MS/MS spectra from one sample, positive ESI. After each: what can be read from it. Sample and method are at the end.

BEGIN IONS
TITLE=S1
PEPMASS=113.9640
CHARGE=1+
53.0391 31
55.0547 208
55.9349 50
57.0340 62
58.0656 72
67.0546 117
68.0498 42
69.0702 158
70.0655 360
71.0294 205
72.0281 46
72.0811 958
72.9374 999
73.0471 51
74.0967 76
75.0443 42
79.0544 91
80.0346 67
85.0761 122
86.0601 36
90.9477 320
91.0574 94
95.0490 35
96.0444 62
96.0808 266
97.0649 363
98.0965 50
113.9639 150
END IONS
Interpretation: Formula: undetermined. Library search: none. RT = 143 s

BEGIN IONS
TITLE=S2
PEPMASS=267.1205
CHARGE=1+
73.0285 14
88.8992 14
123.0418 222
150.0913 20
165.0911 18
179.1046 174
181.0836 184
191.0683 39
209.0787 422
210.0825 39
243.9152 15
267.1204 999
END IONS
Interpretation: Ion C12H20NaO5+, likely [M+Na]+ of C12H20O5; structure open. RT = 144 s.
Peak formulas, by exact mass: 123.0418 = C5H8NaO2+ (C7H12O3 lost); 165.0911 = C10H13O2+ (C2H7NaO3 lost); 179.1046 = C9H16NaO2+ (C3H4O3 lost); 181.0836 = C8H14NaO3+ (C4H6O2 lost); 191.0683 = C9H12NaO3+ (C3H8O2 lost); 209.0787 = C9H14NaO4+ (C3H6O lost); 267.1204 = C12H20NaO5+ (precursor)

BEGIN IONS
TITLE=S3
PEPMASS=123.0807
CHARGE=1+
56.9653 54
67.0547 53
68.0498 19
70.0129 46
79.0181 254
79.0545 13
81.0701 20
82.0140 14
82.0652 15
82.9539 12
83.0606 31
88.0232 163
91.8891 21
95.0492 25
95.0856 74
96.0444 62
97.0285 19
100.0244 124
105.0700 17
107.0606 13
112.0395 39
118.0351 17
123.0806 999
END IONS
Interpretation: Ion formula C8H11O+; adduct and structure open. Possibly formed in the source. RT = 145 s

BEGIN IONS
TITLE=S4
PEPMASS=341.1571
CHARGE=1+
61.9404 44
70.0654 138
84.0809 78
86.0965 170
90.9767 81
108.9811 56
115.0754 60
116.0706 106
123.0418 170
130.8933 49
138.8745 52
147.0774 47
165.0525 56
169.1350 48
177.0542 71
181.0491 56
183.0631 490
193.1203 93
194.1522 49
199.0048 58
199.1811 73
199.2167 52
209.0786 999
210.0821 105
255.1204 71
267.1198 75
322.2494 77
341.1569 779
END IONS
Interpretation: By mass alone: 116.0706 C5H10NO2+, 115.0754 C6H11O2+, 86.0965 C5H12N+, 84.0809 C5H10N+, 70.0654 C4H8N+. Formula: undetermined. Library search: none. RT = 146 s

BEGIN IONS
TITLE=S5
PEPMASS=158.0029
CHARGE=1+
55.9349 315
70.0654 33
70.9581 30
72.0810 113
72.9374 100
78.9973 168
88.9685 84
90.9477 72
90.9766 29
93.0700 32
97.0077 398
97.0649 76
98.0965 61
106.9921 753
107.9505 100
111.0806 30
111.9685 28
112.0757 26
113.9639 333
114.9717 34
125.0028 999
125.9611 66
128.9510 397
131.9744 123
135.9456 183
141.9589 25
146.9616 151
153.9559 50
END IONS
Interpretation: Likely iron adduct ion: FeC5H10O2+. This scan alone may not settle the call. RT = 146 s

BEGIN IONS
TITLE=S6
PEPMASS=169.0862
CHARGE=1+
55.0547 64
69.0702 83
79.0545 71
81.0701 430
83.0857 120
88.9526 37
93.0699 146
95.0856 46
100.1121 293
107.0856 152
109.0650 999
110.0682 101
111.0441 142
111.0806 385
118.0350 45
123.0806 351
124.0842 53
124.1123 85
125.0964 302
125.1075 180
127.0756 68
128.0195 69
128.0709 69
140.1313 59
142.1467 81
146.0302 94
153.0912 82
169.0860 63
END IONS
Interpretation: Ion C9H13O3+, likely [M+H]+ of C9H12O3; structure open. RT = 150 s.
Peak formulas, by exact mass: 55.0547 = C4H7+ (C5H6O3 lost); 69.0702 = C5H9+ (C4H4O3 lost); 79.0545 = C6H7+ (C3H6O3 lost); 81.0701 = C6H9+ (C3H4O3 lost); 83.0857 = C6H11+ (C3H2O3 lost); 93.0699 = C7H9+ (C2H4O3 lost); 95.0856 = C7H11+ (C2H2O3 lost); 107.0856 = C8H11+ (CH2O3 lost); 109.0650 = C7H9O+ (C2H4O2 lost); 111.0441 = C6H7O2+ (C3H6O lost); 111.0806 = C7H11O+ (C2H2O2 lost); 123.0806 = C8H11O+ (CH2O2 lost); 125.0964 = C8H13O+ (CO2 lost); 127.0756 = C7H11O2+ (C2H2O lost); 169.0860 = C9H13O3+ (precursor)

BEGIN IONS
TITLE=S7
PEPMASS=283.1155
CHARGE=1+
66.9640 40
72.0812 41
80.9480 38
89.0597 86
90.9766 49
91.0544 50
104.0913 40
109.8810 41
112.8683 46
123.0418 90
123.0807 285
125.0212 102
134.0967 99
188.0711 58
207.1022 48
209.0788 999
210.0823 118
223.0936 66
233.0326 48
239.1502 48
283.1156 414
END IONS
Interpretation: Ion C12H20NaO6+, likely [M+Na]+ of C12H20O6; structure open. RT = 151 s.
Peak formulas, by exact mass: 89.0597 = C4H9O2+ (C8H11NaO4 lost); 91.0544 = C7H7+ (C5H13NaO6 lost); 123.0418 = C5H8NaO2+ (C7H12O4 lost); 123.0807 = C8H11O+ (C4H9NaO5 lost); 125.0212 = C4H6NaO3+ (C8H14O3 lost); 207.1022 = C12H15O3+ (H5NaO3 lost); 209.0788 = C9H14NaO4+ (C3H6O2 lost); 223.0936 = C10H16NaO4+ (C2H4O2 lost); 283.1156 = C12H20NaO6+ (precursor)
Possible structures for C12H20O6 [M+Na]+ (probability): 0.06 Cinbotolide D, CC1C(=O)OC(C)(C2OC(C)(O)C(O)C2C)C1O; 0.06 1,2,3-tripropanoylglycerol, CCC(=O)OCC(COC(=O)CC)OC(=O)CC; 0.88 not listed

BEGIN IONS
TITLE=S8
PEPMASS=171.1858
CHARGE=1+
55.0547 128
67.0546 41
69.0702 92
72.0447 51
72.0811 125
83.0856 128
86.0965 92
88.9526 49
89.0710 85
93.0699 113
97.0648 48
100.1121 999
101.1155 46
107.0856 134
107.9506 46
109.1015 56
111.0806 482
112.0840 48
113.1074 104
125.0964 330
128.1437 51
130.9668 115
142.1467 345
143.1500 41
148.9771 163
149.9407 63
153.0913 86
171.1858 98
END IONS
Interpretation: Ion C10H23N2+, likely [M+H]+ of C10H22N2; structure open. RT = 155 s.
Peak formulas, by exact mass: 55.0547 = C4H7+ (C6H16N2 lost); 67.0546 = C5H7+ (C5H16N2 lost); 69.0702 = C5H9+ (C5H14N2 lost); 72.0811 = C4H10N+ (C6H13N lost); 83.0856 = C6H11+ (C4H12N2 lost); 86.0965 = C5H12N+ (C5H11N lost); 93.0699 = C7H9+ (C3H14N2 lost); 100.1121 = C6H14N+ (C4H9N lost); 113.1074 = C6H13N2+ (C4H10 lost); 128.1437 = C8H18N+ (C2H5N lost); 171.1858 = C10H23N2+ (precursor)

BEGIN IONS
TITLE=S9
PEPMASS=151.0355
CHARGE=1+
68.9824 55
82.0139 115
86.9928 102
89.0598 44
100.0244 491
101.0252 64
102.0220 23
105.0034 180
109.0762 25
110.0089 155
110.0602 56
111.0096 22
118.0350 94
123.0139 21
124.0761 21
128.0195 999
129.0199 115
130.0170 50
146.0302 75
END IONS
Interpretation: Likely magnesium adduct ion: MgC5H7N2O2+. RT = 157 s

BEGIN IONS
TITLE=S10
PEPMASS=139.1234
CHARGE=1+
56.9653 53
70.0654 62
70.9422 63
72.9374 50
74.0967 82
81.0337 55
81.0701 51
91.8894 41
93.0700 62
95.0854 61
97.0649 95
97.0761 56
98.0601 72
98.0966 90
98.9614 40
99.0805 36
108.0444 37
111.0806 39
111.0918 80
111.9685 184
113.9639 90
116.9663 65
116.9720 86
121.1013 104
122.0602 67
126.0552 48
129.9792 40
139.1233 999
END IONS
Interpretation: Ion formula probably C8H15N2+. This spectrum alone may not be enough to confirm it. RT = 160 s

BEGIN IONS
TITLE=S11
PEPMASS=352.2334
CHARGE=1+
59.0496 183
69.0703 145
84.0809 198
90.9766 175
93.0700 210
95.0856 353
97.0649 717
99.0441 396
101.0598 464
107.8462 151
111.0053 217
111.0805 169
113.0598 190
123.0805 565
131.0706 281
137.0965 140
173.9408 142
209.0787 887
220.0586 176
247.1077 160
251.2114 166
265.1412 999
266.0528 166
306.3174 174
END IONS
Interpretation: Ion C16H34NO7+, likely [M+NH4]+ of C16H30O7; structure open. This scan alone may not settle the call. RT = 162 s.
Peak formulas, by exact mass: 59.0496 = C3H7O+; 69.0703 = C5H9+; 93.0700 = C7H9+; 95.0856 = C7H11+; 97.0649 = C6H9O+; 99.0441 = C5H7O2+; 101.0598 = C5H9O2+; 111.0805 = C7H11O+; 113.0598 = C6H9O2+; 123.0805 = C8H11O+; 131.0706 = C6H11O3+; 137.0965 = C9H13O+

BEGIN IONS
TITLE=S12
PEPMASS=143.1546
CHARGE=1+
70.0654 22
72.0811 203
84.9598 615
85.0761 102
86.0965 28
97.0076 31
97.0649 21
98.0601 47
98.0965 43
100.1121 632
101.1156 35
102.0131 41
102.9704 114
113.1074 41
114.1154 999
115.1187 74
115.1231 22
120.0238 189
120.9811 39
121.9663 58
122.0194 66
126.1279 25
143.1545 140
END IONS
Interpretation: Ion C8H19N2+, likely [M+H]+ of C8H18N2; structure open. RT = 164 s.
Peak formulas, by exact mass: 72.0811 = C4H10N+ (C4H9N lost); 85.0761 = C4H9N2+ (C4H10 lost); 98.0965 = C6H12N+ (C2H7N lost); 100.1121 = C6H14N+ (C2H5N lost); 113.1074 = C6H13N2+ (C2H6 lost); 143.1545 = C8H19N2+ (precursor)

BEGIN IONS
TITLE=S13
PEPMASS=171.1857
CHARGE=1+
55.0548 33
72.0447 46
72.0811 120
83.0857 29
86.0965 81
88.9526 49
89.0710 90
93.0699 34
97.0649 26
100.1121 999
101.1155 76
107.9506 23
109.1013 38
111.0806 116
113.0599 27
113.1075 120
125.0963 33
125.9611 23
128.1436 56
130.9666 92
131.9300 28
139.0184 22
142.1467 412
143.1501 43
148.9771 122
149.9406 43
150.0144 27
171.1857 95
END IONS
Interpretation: Ion C10H23N2+, likely [M+H]+ of C10H22N2; structure open. RT = 166 s.
Peak formulas, by exact mass: 72.0811 = C4H10N+ (C6H13N lost); 86.0965 = C5H12N+ (C5H11N lost); 100.1121 = C6H14N+ (C4H9N lost); 113.1075 = C6H13N2+ (C4H10 lost); 128.1436 = C8H18N+ (C2H5N lost); 171.1857 = C10H23N2+ (precursor)
Possible structures for C10H22N2 [M+H]+ (probability): 0.17 N,N,N',N'-tetraethylethene-1,2-diamine, CCN(C=CN(CC)CC)CC; 0.83 not listed

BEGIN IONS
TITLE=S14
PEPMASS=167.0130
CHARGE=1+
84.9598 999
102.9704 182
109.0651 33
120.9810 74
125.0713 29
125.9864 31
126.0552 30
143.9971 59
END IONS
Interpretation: Reads as inorganic or metal-containing ion. RT = 167 s

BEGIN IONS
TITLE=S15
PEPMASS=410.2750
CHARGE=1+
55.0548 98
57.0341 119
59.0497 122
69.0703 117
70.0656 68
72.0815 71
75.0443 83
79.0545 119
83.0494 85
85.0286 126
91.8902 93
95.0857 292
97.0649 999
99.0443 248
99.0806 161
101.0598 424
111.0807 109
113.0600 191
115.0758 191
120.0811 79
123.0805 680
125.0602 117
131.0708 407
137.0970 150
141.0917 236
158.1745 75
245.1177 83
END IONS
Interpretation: Ion C19H40NO8+, likely [M+NH4]+ of C19H36O8; structure open. RT = 169 s.
Peak formulas, by exact mass: 55.0548 = C4H7+; 57.0341 = C3H5O+; 59.0497 = C3H7O+; 69.0703 = C5H9+; 75.0443 = C3H7O2+; 79.0545 = C6H7+; 83.0494 = C5H7O+; 85.0286 = C4H5O2+; 95.0857 = C7H11+; 97.0649 = C6H9O+; 99.0443 = C5H7O2+; 99.0806 = C6H11O+; 101.0598 = C5H9O2+; 111.0807 = C7H11O+; 113.0600 = C6H9O2+; 115.0758 = C6H11O2+; 123.0805 = C8H11O+; 125.0602 = C7H9O2+; 131.0708 = C6H11O3+; 137.0970 = C9H13O+; 141.0917 = C8H13O2+

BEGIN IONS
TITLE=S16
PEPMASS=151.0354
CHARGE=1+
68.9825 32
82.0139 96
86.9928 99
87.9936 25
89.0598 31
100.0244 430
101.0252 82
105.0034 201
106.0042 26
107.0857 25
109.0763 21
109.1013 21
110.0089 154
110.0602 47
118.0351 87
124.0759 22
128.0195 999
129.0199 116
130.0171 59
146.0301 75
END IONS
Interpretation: Likely magnesium adduct ion: MgC5H7N2O2+. RT = 169 s

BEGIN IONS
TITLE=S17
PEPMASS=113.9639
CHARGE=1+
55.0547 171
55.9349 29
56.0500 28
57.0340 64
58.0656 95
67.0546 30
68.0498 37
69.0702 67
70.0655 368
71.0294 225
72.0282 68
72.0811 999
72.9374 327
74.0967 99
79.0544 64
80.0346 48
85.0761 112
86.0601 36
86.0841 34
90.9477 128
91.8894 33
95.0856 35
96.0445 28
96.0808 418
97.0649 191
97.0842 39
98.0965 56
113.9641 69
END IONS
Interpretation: Formula: undetermined. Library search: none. RT = 172 s

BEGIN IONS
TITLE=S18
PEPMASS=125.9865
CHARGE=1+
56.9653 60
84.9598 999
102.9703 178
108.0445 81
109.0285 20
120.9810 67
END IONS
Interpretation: Likely calcium adduct ion: CaC3H4NO2+. RT = 172 s

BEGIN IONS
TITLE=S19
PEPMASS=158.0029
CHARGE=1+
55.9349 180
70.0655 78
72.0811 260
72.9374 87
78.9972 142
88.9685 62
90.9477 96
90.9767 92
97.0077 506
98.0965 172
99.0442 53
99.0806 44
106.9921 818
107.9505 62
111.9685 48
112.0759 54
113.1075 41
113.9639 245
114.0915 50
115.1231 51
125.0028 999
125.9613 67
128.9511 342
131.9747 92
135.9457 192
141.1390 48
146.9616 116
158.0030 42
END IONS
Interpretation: Formula: undetermined. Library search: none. RT = 175 s

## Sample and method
Source: Mus musculus
Acquired on: Q Exactive
Study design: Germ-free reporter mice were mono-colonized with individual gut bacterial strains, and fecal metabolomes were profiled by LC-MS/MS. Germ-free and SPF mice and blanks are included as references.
Run details: treatment: mono-colonized with Bifidobacterium longum; material: feces
Data set: Mono-Colonized GF Reporter Mice
